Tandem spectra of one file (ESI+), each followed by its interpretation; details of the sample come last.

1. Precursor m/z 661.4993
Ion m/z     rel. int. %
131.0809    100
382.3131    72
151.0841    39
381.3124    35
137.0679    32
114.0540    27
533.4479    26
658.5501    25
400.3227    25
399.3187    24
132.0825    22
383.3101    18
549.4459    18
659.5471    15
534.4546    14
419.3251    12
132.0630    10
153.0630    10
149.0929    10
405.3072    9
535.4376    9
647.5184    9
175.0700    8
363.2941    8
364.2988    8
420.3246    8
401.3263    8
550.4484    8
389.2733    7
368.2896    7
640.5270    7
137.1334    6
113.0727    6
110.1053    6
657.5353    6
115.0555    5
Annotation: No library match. No formula scored well. Low-mass fragments fit 137.1334 C10H17+, 113.0727 C5H9N2O+. Eluted at 696 s.

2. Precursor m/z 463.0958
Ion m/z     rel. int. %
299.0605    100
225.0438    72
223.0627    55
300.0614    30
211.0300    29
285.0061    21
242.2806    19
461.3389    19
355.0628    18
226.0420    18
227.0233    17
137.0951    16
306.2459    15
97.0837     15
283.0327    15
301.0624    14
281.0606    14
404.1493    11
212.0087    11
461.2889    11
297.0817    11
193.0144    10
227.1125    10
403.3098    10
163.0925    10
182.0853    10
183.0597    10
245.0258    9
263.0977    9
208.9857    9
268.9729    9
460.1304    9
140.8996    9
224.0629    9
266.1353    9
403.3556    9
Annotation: Reads as siloxane background ion. A better scan would help confirm this. (p = 0.91). Eluted at 700 s.

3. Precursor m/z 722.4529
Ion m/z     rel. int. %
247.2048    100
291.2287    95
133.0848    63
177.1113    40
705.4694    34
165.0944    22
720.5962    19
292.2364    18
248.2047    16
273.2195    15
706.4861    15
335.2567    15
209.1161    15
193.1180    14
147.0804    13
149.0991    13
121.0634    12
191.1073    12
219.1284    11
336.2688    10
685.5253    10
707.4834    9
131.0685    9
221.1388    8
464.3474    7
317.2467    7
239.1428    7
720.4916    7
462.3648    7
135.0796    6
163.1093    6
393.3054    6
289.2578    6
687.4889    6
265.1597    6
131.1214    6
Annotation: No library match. Candidate ion formulas, none certain: C36H68NO11S+ (82% of fragment height). Eluted at 689 s.

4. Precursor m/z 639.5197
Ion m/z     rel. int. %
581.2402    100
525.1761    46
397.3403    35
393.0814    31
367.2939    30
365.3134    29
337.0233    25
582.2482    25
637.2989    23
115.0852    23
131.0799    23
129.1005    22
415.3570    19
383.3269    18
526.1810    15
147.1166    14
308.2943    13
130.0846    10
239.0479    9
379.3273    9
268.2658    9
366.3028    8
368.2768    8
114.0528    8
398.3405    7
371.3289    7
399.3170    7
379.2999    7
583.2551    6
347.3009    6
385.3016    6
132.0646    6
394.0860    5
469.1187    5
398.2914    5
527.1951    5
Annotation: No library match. No formula scored well. Low-mass fragments fit 132.0646 C5H10NO3+, 131.0799 C5H11N2O2+, 115.0852 C5H11N2O+. Eluted at 707 s.

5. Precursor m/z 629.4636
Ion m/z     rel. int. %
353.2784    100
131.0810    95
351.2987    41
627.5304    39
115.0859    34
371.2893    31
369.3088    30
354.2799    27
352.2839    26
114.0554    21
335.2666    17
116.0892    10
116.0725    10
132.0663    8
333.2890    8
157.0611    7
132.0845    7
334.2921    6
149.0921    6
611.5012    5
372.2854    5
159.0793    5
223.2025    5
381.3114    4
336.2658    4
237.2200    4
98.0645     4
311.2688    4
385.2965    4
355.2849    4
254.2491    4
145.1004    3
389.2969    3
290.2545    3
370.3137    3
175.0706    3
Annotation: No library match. No formula scored well. Low-mass fragments fit 116.0725 C5H10NO2+, 115.0859 C5H11N2O+. Eluted at 681 s.

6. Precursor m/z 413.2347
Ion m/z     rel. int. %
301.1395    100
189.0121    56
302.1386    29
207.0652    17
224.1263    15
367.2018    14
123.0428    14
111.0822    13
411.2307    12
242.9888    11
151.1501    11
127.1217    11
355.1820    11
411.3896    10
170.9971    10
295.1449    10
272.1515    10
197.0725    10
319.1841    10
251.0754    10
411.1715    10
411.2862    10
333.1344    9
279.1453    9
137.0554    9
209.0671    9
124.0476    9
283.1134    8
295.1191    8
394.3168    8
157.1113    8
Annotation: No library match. No formula scored well. Low-mass fragments fit 127.1217 C7H15N2+, 111.0822 C7H11O+. Eluted at 775 s.

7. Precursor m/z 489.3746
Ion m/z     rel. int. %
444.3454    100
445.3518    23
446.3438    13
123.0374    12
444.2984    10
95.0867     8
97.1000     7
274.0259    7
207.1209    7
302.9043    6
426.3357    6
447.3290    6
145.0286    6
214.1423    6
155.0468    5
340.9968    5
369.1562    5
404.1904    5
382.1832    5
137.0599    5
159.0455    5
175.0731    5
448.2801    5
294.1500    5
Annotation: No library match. No formula scored well. Low-mass fragments fit 97.1000 C7H13+, 95.0867 C7H11+. Eluted at 1109 s.

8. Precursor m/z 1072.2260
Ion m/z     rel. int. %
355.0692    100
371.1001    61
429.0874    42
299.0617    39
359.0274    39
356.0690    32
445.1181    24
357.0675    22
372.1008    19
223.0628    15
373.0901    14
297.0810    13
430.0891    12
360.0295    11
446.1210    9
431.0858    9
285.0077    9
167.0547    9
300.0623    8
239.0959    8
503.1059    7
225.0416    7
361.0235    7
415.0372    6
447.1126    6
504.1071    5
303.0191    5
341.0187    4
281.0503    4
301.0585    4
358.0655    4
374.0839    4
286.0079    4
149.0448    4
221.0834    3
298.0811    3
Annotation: Reads as siloxane background ion. (p = 0.95). Eluted at 741 s.

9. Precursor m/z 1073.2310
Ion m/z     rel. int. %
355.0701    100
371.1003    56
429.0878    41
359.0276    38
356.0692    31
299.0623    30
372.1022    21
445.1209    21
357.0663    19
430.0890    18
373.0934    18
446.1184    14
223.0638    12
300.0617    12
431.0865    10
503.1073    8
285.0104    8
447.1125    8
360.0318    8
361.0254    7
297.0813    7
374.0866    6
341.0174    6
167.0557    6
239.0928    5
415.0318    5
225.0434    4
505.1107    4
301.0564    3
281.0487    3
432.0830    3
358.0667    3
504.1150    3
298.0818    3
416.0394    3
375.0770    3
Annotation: Reads as siloxane background ion. (p = 0.95). Eluted at 735 s.

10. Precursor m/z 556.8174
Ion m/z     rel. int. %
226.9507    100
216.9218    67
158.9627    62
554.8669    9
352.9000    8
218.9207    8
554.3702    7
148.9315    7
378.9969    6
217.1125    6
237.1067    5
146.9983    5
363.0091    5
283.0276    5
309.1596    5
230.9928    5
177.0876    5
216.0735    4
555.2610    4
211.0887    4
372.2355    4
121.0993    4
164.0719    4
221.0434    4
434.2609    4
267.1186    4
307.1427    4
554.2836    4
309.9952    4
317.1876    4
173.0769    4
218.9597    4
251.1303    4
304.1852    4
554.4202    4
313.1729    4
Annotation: Reads as inorganic or metal-containing ion. A better scan would help confirm this. (p = 0.63). Eluted at 852 s.

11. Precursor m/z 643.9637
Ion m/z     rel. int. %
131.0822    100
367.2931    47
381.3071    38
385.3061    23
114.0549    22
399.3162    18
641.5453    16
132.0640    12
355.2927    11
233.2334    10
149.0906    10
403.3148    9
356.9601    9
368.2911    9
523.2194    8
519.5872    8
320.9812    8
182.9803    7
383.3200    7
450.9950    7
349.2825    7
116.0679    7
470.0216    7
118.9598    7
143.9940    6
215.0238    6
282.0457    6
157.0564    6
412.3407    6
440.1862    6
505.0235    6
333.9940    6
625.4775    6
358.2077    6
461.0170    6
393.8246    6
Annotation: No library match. No formula scored well. Low-mass fragments fit 149.0906 C5H13N2O3+, 132.0640 C5H10NO3+. Eluted at 869 s.

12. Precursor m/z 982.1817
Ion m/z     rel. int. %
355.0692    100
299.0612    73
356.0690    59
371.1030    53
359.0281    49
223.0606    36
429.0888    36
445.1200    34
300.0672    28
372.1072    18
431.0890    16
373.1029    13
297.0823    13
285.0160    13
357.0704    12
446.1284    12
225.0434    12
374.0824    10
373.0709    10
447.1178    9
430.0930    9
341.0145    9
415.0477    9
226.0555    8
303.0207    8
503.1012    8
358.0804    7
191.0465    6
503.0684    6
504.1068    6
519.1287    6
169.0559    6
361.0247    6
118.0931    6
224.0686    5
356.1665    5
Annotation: Reads as siloxane background ion. (p = 0.95). Eluted at 838 s.

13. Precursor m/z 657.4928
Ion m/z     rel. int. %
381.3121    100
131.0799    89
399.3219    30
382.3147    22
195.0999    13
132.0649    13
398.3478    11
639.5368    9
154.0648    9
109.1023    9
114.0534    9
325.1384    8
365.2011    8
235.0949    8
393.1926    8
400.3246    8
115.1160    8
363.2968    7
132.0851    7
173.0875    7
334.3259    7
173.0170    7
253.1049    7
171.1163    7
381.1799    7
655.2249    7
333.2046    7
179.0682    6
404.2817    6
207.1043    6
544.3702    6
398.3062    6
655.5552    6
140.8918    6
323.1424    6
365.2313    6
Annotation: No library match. No formula scored well. Low-mass fragments fit 132.0649 C5H10NO3+, 131.0799 C5H11N2O2+, 109.1023 C8H13+. Eluted at 1153 s.

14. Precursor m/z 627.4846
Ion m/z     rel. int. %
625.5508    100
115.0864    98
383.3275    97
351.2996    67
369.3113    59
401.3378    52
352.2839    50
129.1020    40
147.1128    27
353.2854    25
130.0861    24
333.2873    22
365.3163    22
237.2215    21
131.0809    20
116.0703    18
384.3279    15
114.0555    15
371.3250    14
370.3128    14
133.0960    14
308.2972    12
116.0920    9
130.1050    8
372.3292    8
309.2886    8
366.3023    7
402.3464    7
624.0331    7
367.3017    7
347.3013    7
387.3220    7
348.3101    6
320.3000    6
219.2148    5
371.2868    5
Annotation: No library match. No formula scored well. Low-mass fragments fit 116.0703 C5H10NO2+, 115.0864 C5H11N2O+, 114.0555 C5H8NO2+. Eluted at 687 s.

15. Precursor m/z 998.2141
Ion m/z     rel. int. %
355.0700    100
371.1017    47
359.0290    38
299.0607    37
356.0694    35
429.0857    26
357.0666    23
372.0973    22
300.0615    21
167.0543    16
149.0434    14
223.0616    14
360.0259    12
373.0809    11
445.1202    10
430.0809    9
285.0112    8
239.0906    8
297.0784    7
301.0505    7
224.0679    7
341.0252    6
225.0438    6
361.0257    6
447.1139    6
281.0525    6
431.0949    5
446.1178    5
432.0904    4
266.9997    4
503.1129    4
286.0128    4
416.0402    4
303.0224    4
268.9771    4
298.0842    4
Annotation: Reads as siloxane background ion. (p = 0.95). Eluted at 808 s.

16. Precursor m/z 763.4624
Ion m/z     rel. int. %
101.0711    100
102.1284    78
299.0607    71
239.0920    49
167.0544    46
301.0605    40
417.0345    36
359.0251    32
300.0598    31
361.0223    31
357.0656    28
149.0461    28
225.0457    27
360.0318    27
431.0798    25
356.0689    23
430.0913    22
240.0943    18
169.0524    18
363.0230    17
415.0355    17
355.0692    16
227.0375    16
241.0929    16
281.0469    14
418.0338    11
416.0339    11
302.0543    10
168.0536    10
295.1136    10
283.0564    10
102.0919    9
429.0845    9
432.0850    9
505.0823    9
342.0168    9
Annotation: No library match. No formula scored well. Low-mass fragments fit 102.1284 C6H16N+, 101.0711 C4H9N2O+. Eluted at 802 s.

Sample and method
Source given for the study: Colostethus panamansis
MS platform: maXis
Medium: R2A broth
Extract: ethyl acetate
Setting: dorsal skin
Project: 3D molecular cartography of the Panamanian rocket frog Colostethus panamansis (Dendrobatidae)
Tags: Colostethus panamansis, 3D molecular cartography, skin-associated bacteria
